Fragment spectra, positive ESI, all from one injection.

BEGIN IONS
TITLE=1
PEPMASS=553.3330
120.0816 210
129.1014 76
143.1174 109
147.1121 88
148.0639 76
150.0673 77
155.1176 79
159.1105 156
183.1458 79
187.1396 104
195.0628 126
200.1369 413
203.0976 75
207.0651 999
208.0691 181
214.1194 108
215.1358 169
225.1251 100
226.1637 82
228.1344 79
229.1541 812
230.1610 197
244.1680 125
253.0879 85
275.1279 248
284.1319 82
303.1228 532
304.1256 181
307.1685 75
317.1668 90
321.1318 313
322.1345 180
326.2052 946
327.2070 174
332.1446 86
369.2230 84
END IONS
Ion formula probably C26H45N6O7+. This spectrum alone may not be enough to confirm it. Retention 4.4 min.
Candidates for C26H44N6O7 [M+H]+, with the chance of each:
- CC(C)CC(N)C(=O)N1CCCC1C(=O)NC(C(=O)N1CCCC1C(=O)NC(CCC(N)=O)C(=O)O)C(C)C (27%)
- CCC(C)C(N)C(=O)N1CCCC1C(=O)NC(C(=O)N1CCCC1C(=O)NC(CCC(N)=O)C(=O)O)C(C)C (in silico) (4%)
- not listed (69%)
Peak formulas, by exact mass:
- 369.2230 = C16H29N6O4+ (C10H16O3 lost)
- 332.1446 = C13H22N3O7+
- 322.1345 = C10H20N5O7+
- 244.1680 = C16H22NO+
- 230.1610 = C9H20N5O2+
- 229.1541 = C11H21N2O3+
- 228.1344 = C10H18N3O3+
- 225.1251 = C14H15N3+•
- 195.0628 = C6H7N6O2+
- 155.1176 = C8H15N2O+
- 147.1121 = C6H15N2O2+
- 143.1174 = C7H15N2O+
- 129.1014 = C6H13N2O+
- 120.0816 = C8H10N+

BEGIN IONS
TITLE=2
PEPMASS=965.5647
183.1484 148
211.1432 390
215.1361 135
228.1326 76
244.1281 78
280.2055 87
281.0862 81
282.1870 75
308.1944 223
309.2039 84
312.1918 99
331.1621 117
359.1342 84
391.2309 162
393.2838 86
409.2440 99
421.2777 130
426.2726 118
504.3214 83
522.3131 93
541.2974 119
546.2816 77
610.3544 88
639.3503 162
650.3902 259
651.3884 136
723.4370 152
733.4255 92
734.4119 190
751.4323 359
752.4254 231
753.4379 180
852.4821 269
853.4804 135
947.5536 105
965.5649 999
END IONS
Ion formula probably C45H77N10O13+. Retention 4.4 min.
Candidates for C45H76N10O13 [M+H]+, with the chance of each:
- CCC(C)C(N)C(=O)N1CCCC1C(=O)N1CCCC1C(=O)NC(CC(C)C)C(=O)NC(C(=O)NC(CCC(N)=O)C(=O)NC(C(=O)N1CCCC1C(=O)NC(C(=O)O)C(C)C)C(C)O)C(C)O (10%)
- not listed (90%)
Peak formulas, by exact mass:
- 965.5649 = precursor
- 947.5536 = C45H75N10O12+ (H2O lost)
- 282.1870 = C8H24N7O4+
- 280.2055 = C20H26N+
- 244.1281 = C10H18N3O4+
- 211.1432 = C11H19N2O2+
- 183.1484 = C10H19N2O+

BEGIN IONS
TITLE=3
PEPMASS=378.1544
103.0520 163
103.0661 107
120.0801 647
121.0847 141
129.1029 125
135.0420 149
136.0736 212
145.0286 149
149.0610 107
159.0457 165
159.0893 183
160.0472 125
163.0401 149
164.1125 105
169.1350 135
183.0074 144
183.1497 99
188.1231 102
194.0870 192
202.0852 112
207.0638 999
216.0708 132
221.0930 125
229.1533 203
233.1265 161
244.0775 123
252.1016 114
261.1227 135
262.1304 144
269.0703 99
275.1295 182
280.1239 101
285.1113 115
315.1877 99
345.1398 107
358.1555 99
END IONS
Ion formula probably C19H24NO7+. Retention 4.4 min.

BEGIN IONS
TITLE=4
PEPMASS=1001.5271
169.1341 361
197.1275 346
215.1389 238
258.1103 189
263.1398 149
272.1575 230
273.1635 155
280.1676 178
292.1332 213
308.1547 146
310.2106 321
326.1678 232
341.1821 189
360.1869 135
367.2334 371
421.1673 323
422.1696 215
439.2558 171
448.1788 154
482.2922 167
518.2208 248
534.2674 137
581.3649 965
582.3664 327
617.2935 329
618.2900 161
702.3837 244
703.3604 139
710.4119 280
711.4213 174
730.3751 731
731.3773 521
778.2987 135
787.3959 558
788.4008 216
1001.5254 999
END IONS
[M+H]+ of C47H72N10O14; a weak lead is CC(C)CC(NC(=O)C(NC(=O)C1CCCN1C(=O)C(CCC(=O)O)NC(=O)C(CCC(N)=O)NC(=O)C(N)Cc1ccc(O)cc1)C(C)C)C(=O)NCC(=O)N1CCCC1C(=O)NC(C(=O)O)C(C)C or something close to it. Class: Carboxylic acids and derivatives. Retention 4.4 min.
Candidates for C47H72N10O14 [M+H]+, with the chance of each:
- CC(C)CC(NC(=O)C(NC(=O)C1CCCN1C(=O)C(CCC(=O)O)NC(=O)C(CCC(N)=O)NC(=O)C(N)Cc1ccc(O)cc1)C(C)C)C(=O)NCC(=O)N1CCCC1C(=O)NC(C(=O)O)C(C)C (43%)
- not listed (57%)
Peak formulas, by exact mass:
- 1001.5254 = precursor
- 778.2987 = C32H44N9O14+
- 308.1547 = C10H22N5O6+
- 263.1398 = C14H19N2O3+
- 215.1389 = C10H19N2O3+
- 197.1275 = C10H17N2O2+
- 169.1341 = C9H17N2O+

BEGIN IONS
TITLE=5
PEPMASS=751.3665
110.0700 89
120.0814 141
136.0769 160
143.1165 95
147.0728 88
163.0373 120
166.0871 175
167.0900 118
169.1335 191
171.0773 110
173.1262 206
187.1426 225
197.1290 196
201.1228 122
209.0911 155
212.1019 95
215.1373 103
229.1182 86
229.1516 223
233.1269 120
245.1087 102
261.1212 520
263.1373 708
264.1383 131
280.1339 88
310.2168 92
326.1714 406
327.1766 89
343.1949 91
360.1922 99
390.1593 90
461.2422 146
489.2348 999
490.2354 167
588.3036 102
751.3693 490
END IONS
[M+H]+ of C38H50N6O10; a weak lead is CC(C)C(NC(=O)C1CCCN1C(=O)C(N)Cc1ccc(O)cc1)C(=O)NC(CCC(=O)O)C(=O)N1CCCC1C(=O)NC(Cc1ccccc1)C(=O)O or something close to it. Retention 4.4 min.
Candidates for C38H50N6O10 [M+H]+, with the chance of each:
- CC(C)C(NC(=O)C1CCCN1C(=O)C(N)Cc1ccc(O)cc1)C(=O)NC(CCC(=O)O)C(=O)N1CCCC1C(=O)NC(Cc1ccccc1)C(=O)O (51%)
- CC(C)C(NC(=O)C(N)Cc1ccc(O)cc1)C(=O)N1CCCC1C(=O)NC(CCC(=O)O)C(=O)N1CCCC1C(=O)NC(Cc1ccccc1)C(=O)O (11%)
- not listed (38%)
Peak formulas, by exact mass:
- 461.2422 = C28H33N2O4+
- 326.1714 = C15H24N3O5+
- 310.2168 = C21H28NO+
- 280.1339 = C18H18NO2+
- 263.1373 = C14H19N2O3+
- 245.1087 = C5H17N4O7+
- 233.1269 = C13H17N2O2+
- 212.1019 = C9H14N3O3+
- 209.0911 = C10H13N2O3+
- 201.1228 = C9H17N2O3+
- 197.1290 = C10H17N2O2+
- 169.1335 = C9H17N2O+
- 163.0373 = C7H5N3O2+•
- 120.0814 = C8H10N+
- 110.0700 = C5H8N3+

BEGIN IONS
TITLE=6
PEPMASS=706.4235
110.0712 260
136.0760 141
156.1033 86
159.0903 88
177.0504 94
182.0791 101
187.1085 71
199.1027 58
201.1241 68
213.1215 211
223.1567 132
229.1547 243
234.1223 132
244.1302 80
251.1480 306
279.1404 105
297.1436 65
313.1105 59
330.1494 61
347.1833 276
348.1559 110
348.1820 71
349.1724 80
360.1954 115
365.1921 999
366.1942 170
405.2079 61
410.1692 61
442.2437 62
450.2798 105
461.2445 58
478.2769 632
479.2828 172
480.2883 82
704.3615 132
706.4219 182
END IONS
Ion C33H56N9O8+, likely [M+H]+ of C33H55N9O8; structure open. Retention 4.5 min.
Peak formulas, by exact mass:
- 706.4219 = precursor
- 461.2445 = C17H33N8O7+
- 405.2079 = C15H29N6O7+
- 313.1105 = C7H17N6O8+
- 279.1404 = C8H19N6O5+
- 234.1223 = C12H16N3O2+
- 229.1547 = C11H21N2O3+
- 223.1567 = C13H21NO2+•
- 201.1241 = C9H17N2O3+
- 199.1027 = C4H15N4O5+
- 187.1085 = C8H15N2O3+
- 159.0903 = C10H11N2+
- 136.0760 = C8H10NO+
- 110.0712 = C5H8N3+

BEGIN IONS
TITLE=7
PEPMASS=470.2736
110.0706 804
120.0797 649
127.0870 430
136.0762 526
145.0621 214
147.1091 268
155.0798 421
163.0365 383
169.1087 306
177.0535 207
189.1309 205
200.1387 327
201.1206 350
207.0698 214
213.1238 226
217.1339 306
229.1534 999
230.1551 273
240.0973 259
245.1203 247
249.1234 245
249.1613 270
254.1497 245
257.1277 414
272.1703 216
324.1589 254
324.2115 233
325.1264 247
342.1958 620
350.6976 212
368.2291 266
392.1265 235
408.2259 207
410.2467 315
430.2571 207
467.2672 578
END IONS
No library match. No confident formula. Low-mass fragments fit 136.0762 C8H10NO+, 127.0870 C6H11N2O+, 110.0706 C5H8N3+. Retention 4.5 min.

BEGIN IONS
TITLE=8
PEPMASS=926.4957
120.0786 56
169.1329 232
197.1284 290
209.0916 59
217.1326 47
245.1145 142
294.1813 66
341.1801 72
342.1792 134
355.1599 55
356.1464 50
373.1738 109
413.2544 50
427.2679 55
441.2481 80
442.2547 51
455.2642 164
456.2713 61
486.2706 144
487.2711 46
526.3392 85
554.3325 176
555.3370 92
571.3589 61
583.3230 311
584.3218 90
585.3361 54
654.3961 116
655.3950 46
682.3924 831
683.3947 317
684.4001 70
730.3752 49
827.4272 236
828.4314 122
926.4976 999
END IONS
[M+H]+ of C45H67N9O12; a weak lead is CCC(C)C(NC(=O)C(Cc1ccccc1)NC(=O)C1CCCN1C(=O)C1CCCN1C(=O)C(N)C(C)C)C(=O)NC(CCC(N)=O)C(=O)N1CCCC1C(=O)NC(CCC(=O)O)C(=O)O or something close to it. Retention 4.5 min.
Peak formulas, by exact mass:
- 926.4976 = precursor
- 827.4272 = C40H59N8O11+ (C5H9NO lost)
- 294.1813 = C15H24N3O3+
- 245.1145 = C11H13N6O+
- 217.1326 = C13H17N2O+
- 209.0916 = C10H13N2O3+
- 197.1284 = C10H17N2O2+
- 169.1329 = C9H17N2O+

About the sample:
Listed for the study as a whole: Homo sapiens, Rattus norvegicus
MS platform: maXis
Preparation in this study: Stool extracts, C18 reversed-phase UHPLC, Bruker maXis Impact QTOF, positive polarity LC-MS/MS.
Sample metadata: material: stool; method: C18 RP-UHPLC, positive mode, Bruker maXis Impact
Title: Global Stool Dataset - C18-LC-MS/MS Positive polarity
